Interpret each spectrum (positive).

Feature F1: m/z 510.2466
strong (>30%): 98.0598 [C5H8NO+] 450.2323 510.2465 [C27H37NNaO7+ (precursor)]
medium (5-30%): 99.0438 [C5H7O2+] 110.0962 [C7H12N+] 128.1067 [C7H14NO+] 145.1011 [C11H13+] 154.0861 [C8H12NO2+] 180.1383 [C11H18NO+] 208.1330 [C12H18NO2+] 274.1419 [C14H21NNaO3+] 334.1626 [C16H25NNaO5+] 380.1838 396.2535 [C25H34NO3+] 410.2336 [C25H32NO4+]
weak (<5%): 93.0696 95.0853 107.0852 136.0757 [C8H10NO+] 150.0914 157.1012 159.1165 [C12H15+] 173.0961 183.1169 185.1324 268.1544 [C14H22NO4+] 392.1997 432.2211
Assignment: Composition C27H37NNaO7+; not identified further. Another ion of the same compound would help confirm this. (p = 0.97). RT 541 s.

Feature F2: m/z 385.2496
strong (>30%): 259.1451 [C15H19N2O2+] 329.1874 385.2505 [C23H33N2O3+ (precursor)]
medium (5-30%): 70.0650 [C4H8N+] 115.0865 [C5H11N2O+] 201.1022 [C12H13N2O+] 243.1137 [C14H15N2O2+]
weak (<5%): 71.0207 98.0600 [C5H8NO+]
Assignment: Best ion formula, uncertain: C23H33N2O3+. (p = 0.59). RT 530 s.
Chance of each structure for C23H32N2O3 [M+H]+: CC(C)(C)OC(=O)NC(Cc1ccccc1)CC(O)C(N)Cc1ccccc1: 0.11 | not listed: 0.89

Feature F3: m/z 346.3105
strong (>30%): 91.0541 [C7H7+] 92.0574 211.2057 [C14H27O+] 212.2091
medium (5-30%): 67.0541 [C5H7+] 71.0854 [C5H11+] 81.0697 [C6H9+] 82.0731 84.0806 [C5H10N+] 85.0646 [C5H9O+] 85.1010 [C6H13+] 95.0854 [C7H11+] 96.0888 136.1121 [C9H14N+] 254.2479 [C16H32NO+ (loss of C7H8)] 255.2512
weak (<5%): 69.0697 71.0490 72.0887 83.0855 85.0840 86.1043 100.0755 [C5H10NO+] 109.1010 137.1153 138.1355 155.1429 156.1466
Assignment: C23H40NO+; most likely C23H40NO as [M]+. No structure assigned. (p = 0.72). RT 544 s.
Chance of each structure for C23H40NO [M]+: CCCCCCCCCC(=O)CCCC[N+](C)(C)Cc1ccccc1 (in silico): 0.19 | not listed: 0.81

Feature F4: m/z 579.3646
strong (>30%): 98.0600 [C5H8NO+] 318.2075 [C19H28NO3+] 460.2714 [C29H36N2O3+•]
medium (5-30%): 99.0442 [C5H7O2+] 110.0966 [C7H12N+] 128.1070 [C7H14NO+] 131.0851 [C10H11+] 141.0546 [C7H9O3+] 154.0863 [C8H12NO2+] 157.1014 [C12H13+] 159.1170 [C12H15+] 185.1328 [C14H17+] 208.1329 [C12H18NO2+] 282.1715 [C18H22N2O+•] 300.1975 442.2611 460.3375
weak (<5%): 109.0648 [C7H9O+] 111.0441 119.0856 [C9H11+] 133.1012 [C10H13+] 145.1017 [C11H13+] 199.1496 374.2330 [C22H32NO4+] 457.2115 463.0615 515.1501 533.1551
Assignment: Best ion formula, uncertain: C31H51N2O8+. (p = 0.54). RT 536 s.

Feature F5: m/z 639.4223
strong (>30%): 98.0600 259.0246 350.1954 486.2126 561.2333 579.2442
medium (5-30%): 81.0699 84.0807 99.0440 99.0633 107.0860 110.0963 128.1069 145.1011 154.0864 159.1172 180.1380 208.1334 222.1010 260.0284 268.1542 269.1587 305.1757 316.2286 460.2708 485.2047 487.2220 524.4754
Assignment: Low-mass fragments fit 159.1172 C12H15+, 154.0864 C8H12NO2+, 145.1011 C11H13+, 128.1069 C7H14NO+, 110.0963 C7H12N+, 107.0860 C8H11+, 99.0440 C5H7O2+, 98.0600 C5H8NO+, 84.0807 C5H10N+, 81.0699 C6H9+. Often a marker: 84.0807 (lysine or pipecolate immonium); isomers are possible. RT 529 s.

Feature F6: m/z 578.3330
strong (>30%): 98.0598 [C5H8NO+] 154.0863 [C8H12NO2+] 268.1555 [C14H22NO4+] 408.2195 500.3029 518.3134 [C29H44NO7+ (loss of C2H4O2)]
medium (5-30%): 81.0332 [C5H5O+] 97.0646 [C6H9O+] 99.0438 [C5H7O2+] 110.0963 [C7H12N+] 123.0440 [C7H7O2+] 125.0231 [C6H5O3+] 127.0389 [C6H7O3+] 128.1069 [C7H14NO+] 136.0757 [C8H10NO+] 145.1014 [C11H13+] 180.1387 [C11H18NO+] 183.1170 [C14H15+] 208.1335 [C12H18NO2+] 253.1229 [C17H17O2+] 267.1393 269.1548 293.1551 311.1656 [C23H21N+•] 318.2078 320.2226 [C19H30NO3+] 426.2293 482.2924
Assignment: C31H48NO9+; most likely C31H47NO9 as [M+H]+. No structure assigned. Likely class: Organooxygen compounds. (p = 0.83). RT 546 s.

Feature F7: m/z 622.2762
strong (>30%): 464.1829 534.2245 622.2780 [C30H46ClNNaO9+ (precursor)]
medium (5-30%): 89.1072 98.0600 [C5H8NO+] 203.0088 [C6H9ClNaO4+] 208.1345 354.2043 362.1478 [C18H26ClNNaO3+] 428.2043 432.1920 442.2596 [C26H36NO5+] 498.2420 512.2458
weak (<5%): 100.1328 227.2671 436.2467
Assignment: [M+Na]+ of C30H46ClNO9; best candidate, uncertain: Thailanstatin C, CC(C=CC1OC(CC(=O)O)CC(O)(CCl)C1O)=CCC1OC(C)C(NC(=O)C=CC(C)OC(=O)C(C)C)CC1C. Another ion of the same compound would help confirm this. (p = 0.68). RT 533 s.

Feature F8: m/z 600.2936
strong (>30%): 98.0596 [C5H8NO+] 512.2403 [C26H39ClNO7+ (loss of C4H8O2)]
medium (5-30%): 89.0593 [C4H9O2+ (*OC(=O)C(C)C)] 133.0854 [C6H13O3+] 145.0046 [C6H6ClO2+] 154.0857 [C8H12NO2+] 208.1329 [C12H18NO2+] 332.2218 [C20H30NO3+] 415.2544 494.2293 [C26H37ClNO6+]
weak (<5%): 95.0852 99.0436 107.0849 109.0646 110.0960 121.1004 123.0800 141.0546 150.0907 [C9H12NO+] 157.1010 159.1162 177.1121 180.1376 296.1862 [C16H26NO4+ (*C1OC(C)C(NC(=O)C=CC(C)OC(=O)C(C)C)CC1C)] 350.2301 400.2115 440.2458 476.2128
Assignment: Likely Thailanstatin C, CC(C=CC1OC(CC(=O)O)CC(O)(CCl)C1O)=CCC1OC(C)C(NC(=O)C=CC(C)OC(=O)C(C)C)CC1C (C30H46ClNO9, [M+H]+). (p = 0.73). RT 533 s.
Chance of each structure for C30H46ClNO9 [M+H]+: Thailanstatin C, CC(C=CC1OC(CC(=O)O)CC(O)(CCl)C1O)=CCC1OC(C)C(NC(=O)C=CC(C)OC(=O)C(C)C)CC1C: 0.73 | not listed: 0.27

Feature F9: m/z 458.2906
strong (>30%): 98.0600 [C5H8NO+] 110.0964 [C7H12N+] 128.1070 [C7H14NO+] 154.0863 [C8H12NO2+] 399.2731
medium (5-30%): 69.0699 [C5H9+] 95.0854 [C7H11+] 99.0440 [C5H7O2+] 99.0634 107.0854 [C8H11+] 109.0647 [C7H9O+] 111.0998 119.0856 [C9H11+] 129.1104 133.1013 [C10H13+] 136.0757 [C8H10NO+] 145.1012 [C11H13+] 146.1047 155.0896 157.1011 [C12H13+] 158.1047 159.1169 [C12H15+] 160.1204 171.1171 [C13H15+] 180.1385 [C11H18NO+] 181.1418 185.1326 [C14H17+] 186.1363
Assignment: Composition C27H40NO5+; not identified further. (p = 1.00). RT 524 s.

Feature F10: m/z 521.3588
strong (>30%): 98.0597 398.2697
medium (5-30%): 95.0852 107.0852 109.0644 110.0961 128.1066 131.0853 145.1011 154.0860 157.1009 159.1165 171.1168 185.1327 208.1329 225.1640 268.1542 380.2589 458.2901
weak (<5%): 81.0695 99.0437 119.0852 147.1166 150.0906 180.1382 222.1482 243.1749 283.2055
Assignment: Best ion formula, uncertain: C29H49N2O6+. RT 540 s.

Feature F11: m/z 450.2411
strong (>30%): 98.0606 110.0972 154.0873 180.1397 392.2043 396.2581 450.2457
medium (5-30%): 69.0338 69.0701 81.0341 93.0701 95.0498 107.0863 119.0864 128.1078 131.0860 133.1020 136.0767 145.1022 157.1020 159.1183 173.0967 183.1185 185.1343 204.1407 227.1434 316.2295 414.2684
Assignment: Low-mass fragments fit 131.0860 C10H11+, 98.0606 C5H8NO+, 95.0498 C6H7O+, 93.0701 C7H9+, 81.0341 C5H5O+, 69.0701 C5H9+, 69.0338 C4H5O+. RT 544 s.

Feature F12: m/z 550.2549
strong (>30%): 338.2093 398.2311 436.2463 472.2227 490.2333 [C25H38ClNNaO5+ (loss of C2H4O2)] 532.2432 [C27H40ClNNaO6+ (loss of H2O)] 550.2543 [C27H42ClNNaO7+ (precursor)]
medium (5-30%): 98.0598 [C5H8NO+] 157.0025 [C5H7ClNaO2+] 316.2274 [C20H30NO2+] 340.1882 392.2002 [C22H31ClNO3+] 394.2362 400.2103 402.1812 [C21H30ClNNaO3+] 414.2642 [C25H36NO4+] 450.2412 [C25H37ClNO4+] 454.2572 468.2511 [C25H39ClNO5+ (loss of C2H3NaO2)] 496.2676 514.2766 [C27H41NNaO7+ (loss of HCl)]
weak (<5%): 145.1007 154.0861 [C8H12NO2+] 208.1331 [C12H18NO2+] 396.2542 [C25H34NO3+] 414.1804 [C22H30ClNNaO3+] 474.2027 475.2117
Assignment: Best ion formula, uncertain: C27H42ClNNaO7+. (p = 0.56). RT 547 s.

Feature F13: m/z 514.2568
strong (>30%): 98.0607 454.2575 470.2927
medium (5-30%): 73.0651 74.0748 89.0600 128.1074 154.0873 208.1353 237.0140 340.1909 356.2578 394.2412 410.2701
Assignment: Low-mass fragments fit 128.1074 C7H14NO+, 98.0607 C5H8NO+, 89.0600 C4H9O2+, 73.0651 C4H9O+. Often a marker: 89.0600 (polyethylene glycol unit); isomers are possible. RT 543 s.

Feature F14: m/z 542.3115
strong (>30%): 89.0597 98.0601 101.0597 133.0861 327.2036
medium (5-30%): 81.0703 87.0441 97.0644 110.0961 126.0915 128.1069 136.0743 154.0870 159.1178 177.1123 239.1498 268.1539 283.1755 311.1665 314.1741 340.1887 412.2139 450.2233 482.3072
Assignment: Low-mass fragments fit 133.0861 C6H13O3+, 128.1069 C7H14NO+, 126.0915 C7H12NO+, 110.0961 C7H12N+, 101.0597 C5H9O2+, 98.0601 C5H8NO+, 89.0597 C4H9O2+, 87.0441 C4H7O2+, 81.0703 C6H9+. Often a marker: 133.0861 (polyethylene glycol unit), 89.0597 (polyethylene glycol unit); isomers are possible. RT 547 s.

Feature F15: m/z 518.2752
strong (>30%): 98.0606 [C5H8NO+] 150.0924 430.2638 458.2590
medium (5-30%): 70.0654 [C4H8N+] 81.0337 [C5H5O+] 95.0496 [C6H7O+] 95.0851 [C7H11+] 99.0448 [C5H7O2+] 107.0861 [C8H11+] 109.0654 [C7H9O+] 110.0970 [C7H12N+] 123.0813 [C8H11O+] 128.1077 [C7H14NO+] 133.1017 [C10H13+] 137.0615 145.1022 154.0874 167.8805 173.0968 [C12H13O+] 173.1335 177.1282 [C12H17O+] 183.0670 208.1346 219.1008 [C13H15O3+] 237.1131 [C13H17O4+] 440.2448 [C26H34NO5+ (loss of C2H6O3)] 518.2825
Assignment: Composition C28H40NO8+; not identified further. (p = 0.97). RT 524 s.
Chance of each structure for C28H41NO9 [M+H-H2O]+: Thailanstatin A, CC(=O)OC(C)C=CC(=O)NC1CC(C)C(CC=C(C)C=CC2OC(CC(=O)O)CC3(CO3)C2O)OC1C: 0.29 | not listed: 0.71

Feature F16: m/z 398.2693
strong (>30%): 95.0854 [C7H11+] 98.0600 [C5H8NO+] 109.0647 [C7H9O+] 145.1014 [C11H13+] 154.0864 [C8H12NO2+] 157.1014 [C12H13+] 159.1171 [C12H15+] 185.1329 [C14H17+] 398.2707 [C25H36NO3+ (precursor)]
medium (5-30%): 81.0335 [C5H5O+] 81.0698 [C6H9+] 89.0596 93.0699 [C7H9+] 105.0699 [C8H9+] 107.0855 [C8H11+] 110.0965 [C7H12N+] 111.0803 [C7H11O+] 119.0856 [C9H11+] 128.1072 [C7H14NO+] 131.0857 [C10H11+] 133.1011 [C10H13+] 136.0757 [C8H10NO+] 143.0858 [C11H11+] 147.1168 [C11H15+] 171.1172 [C13H15+] 180.1385 [C11H18NO+] 183.1164 [C14H15+] 208.1331 [C12H18NO2+]
Assignment: Best ion formula, uncertain: C25H36NO3+. (p = 0.59). RT 525 s.

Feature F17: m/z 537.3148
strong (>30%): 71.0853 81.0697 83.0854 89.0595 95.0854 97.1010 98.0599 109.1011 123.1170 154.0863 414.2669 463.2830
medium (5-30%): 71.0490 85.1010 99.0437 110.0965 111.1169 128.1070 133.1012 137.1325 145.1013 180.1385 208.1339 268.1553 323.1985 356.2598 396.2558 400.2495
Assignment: Low-mass fragments fit 154.0863 C8H12NO2+, 145.1013 C11H13+, 137.1325 C10H17+, 133.1012 C10H13+, 128.1070 C7H14NO+, 123.1170 C9H15+, 111.1169 C8H15+, 110.0965 C7H12N+, 109.1011 C8H13+, 98.0599 C5H8NO+, 97.1010 C7H13+, 95.0854 C7H11+, 89.0595 C4H9O2+, 85.1010 C6H13+, 83.0854 C6H11+, 81.0697 C6H9+, 71.0853 C5H11+, 71.0490 C4H7O+. Often a marker: 89.0595 (polyethylene glycol unit); isomers are possible. RT 535 s.

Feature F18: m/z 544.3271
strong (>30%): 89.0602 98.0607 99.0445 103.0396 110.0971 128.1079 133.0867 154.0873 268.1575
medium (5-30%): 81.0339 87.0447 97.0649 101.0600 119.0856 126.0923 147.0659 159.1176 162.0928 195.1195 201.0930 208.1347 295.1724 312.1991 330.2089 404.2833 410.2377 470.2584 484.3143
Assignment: Low-mass fragments fit 119.0856 C9H11+, 110.0971 C7H12N+, 103.0396 C4H7O3+, 101.0600 C5H9O2+, 99.0445 C5H7O2+, 98.0607 C5H8NO+, 97.0649 C6H9O+, 89.0602 C4H9O2+, 87.0447 C4H7O2+, 81.0339 C5H5O+. Often a marker: 89.0602 (polyethylene glycol unit); isomers are possible. RT 531 s.

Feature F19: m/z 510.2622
strong (>30%): 98.0600 [C5H8NO+] 110.0964 [C7H12N+] 128.1069 [C7H14NO+] 154.0863 [C8H12NO2+] 180.1385 [C11H18NO+] 392.1991 [C22H31ClNO3+] 396.2537 [C25H34NO3+] 450.2400 [C25H37ClNO4+ (loss of C2H4O2)]
medium (5-30%): 93.0699 [C7H9+] 99.0440 [C5H7O2+] 145.1012 [C11H13+] 157.1012 [C12H13+] 159.1169 [C12H15+] 173.0963 [C12H13O+] 183.1169 [C14H15+] 185.1326 [C14H17+] 208.1330 [C12H18NO2+] 222.1489 [C13H20NO2+] 223.1484 [C17H19+] 227.1433 [C16H19O+] 241.1590 [C17H21O+] 268.1547 [C14H22NO4+] 281.1904 [C20H25O+] 316.2276 [C20H30NO2+] 335.1773 [C20H28ClO2+] 378.2432 [C25H32NO2+] 414.2646 [C25H36NO4+ (loss of C2H5ClO2)] 432.2302 [C25H35ClNO3+ (loss of C2H6O3)]
Assignment: C27H41ClNO6+; most likely C27H40ClNO6 as [M+H]+. No structure assigned. (p = 0.85). RT 547 s.

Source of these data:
Species: Burkholderia
Instrument: Orbitrap ID-X
Preparation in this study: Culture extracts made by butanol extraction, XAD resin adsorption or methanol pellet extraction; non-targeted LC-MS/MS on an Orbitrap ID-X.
Extract: butanol
Medium: M9
Method: Orbitrap ID-X LC-MS/MS
Study: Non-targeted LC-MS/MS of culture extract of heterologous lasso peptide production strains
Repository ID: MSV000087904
